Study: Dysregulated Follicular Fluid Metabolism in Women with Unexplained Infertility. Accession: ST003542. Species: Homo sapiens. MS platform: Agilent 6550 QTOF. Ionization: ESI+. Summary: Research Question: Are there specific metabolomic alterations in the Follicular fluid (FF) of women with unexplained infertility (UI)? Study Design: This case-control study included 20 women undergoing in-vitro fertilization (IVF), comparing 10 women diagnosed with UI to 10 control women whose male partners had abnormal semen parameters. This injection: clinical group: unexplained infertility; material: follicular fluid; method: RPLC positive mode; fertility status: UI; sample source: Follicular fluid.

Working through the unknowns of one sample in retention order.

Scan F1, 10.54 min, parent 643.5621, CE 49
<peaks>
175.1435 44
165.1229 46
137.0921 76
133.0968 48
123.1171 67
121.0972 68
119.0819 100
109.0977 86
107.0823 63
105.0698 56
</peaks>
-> Ion formula probably C42H75O4+. This scan alone may not settle the call. Some main peaks are unassigned, so the spectrum may be mixed.

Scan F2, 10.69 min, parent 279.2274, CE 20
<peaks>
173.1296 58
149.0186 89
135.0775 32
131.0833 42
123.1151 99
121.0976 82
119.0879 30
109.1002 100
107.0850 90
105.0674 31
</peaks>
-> Unassigned.

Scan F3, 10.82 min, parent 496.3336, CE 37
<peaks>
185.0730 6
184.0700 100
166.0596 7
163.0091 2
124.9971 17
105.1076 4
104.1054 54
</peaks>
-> Ion formula C24H51NO7P+; adduct and structure open. This scan alone may not settle the call.

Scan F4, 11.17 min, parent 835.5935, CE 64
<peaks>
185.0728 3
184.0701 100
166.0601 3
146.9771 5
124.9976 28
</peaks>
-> Ion formula probably C48H85NO8P+. The selected precursor is its M+1 isotope peak.

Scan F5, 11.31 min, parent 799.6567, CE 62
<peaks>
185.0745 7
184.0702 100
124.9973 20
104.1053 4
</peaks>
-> Ion formula C46H92N2O6P+; adduct and structure open.

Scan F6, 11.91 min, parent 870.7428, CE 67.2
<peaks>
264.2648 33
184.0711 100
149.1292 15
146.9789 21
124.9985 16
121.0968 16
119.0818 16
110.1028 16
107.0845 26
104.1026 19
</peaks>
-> Small ions: 107.0845 C8H11+.

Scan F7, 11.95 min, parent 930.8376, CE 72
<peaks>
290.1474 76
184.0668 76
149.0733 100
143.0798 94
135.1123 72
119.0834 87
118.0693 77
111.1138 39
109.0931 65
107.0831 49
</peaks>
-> Ion formula probably C59H112NO6+. Some main peaks are unassigned, so the spectrum may be mixed.

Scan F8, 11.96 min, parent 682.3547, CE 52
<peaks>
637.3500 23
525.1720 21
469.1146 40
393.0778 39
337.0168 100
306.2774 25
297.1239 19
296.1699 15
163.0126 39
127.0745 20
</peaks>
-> Small ions: 127.0745 C7H11O2+.

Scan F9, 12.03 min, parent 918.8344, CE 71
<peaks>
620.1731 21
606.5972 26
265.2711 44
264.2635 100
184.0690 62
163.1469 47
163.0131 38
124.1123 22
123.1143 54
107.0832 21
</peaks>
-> Small ions: 163.1469 C12H19+.

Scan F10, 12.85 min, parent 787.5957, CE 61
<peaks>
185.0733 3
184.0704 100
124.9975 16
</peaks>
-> Ion formula probably C44H85NO8P+. The selected precursor is its M+1 isotope peak.

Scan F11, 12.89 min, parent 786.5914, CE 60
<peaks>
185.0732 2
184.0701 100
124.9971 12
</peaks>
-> Ion formula C44H85NO8P+; adduct and structure open. This scan alone may not settle the call.

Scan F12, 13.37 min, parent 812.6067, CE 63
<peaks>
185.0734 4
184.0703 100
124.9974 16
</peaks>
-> Ion formula probably C46H85NO8P+. The selected precursor is its M+2 isotope peak.

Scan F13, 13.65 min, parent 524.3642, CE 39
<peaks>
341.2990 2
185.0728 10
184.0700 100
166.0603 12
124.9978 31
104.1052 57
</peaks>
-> Ion formula C26H55NO7P+; adduct and structure open. Estimated probability 1.00.
Peak formulas, by exact mass: 104.1052: C5H14NO+; 124.9978: C2H6O4P+; 166.0603: C9H10O3+•

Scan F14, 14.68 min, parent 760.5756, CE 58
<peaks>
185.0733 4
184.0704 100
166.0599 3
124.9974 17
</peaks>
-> Ion formula probably C42H81NO8P+. The selected precursor is its M+2 isotope peak. Estimated probability 0.85.

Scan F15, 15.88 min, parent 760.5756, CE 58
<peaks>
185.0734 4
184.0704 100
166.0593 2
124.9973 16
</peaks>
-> Ion formula probably C42H81NO8P+. The selected precursor is its M+2 isotope peak.

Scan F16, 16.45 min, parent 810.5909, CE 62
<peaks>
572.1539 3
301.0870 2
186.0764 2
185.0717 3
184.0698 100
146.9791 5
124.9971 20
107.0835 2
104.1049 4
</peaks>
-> Ion formula C46H85NO8P+; adduct and structure open. This scan alone may not settle the call.

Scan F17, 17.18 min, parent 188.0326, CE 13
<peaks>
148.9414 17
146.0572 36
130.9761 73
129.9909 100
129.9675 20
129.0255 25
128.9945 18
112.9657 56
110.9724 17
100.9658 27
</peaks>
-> No confident match or formula.
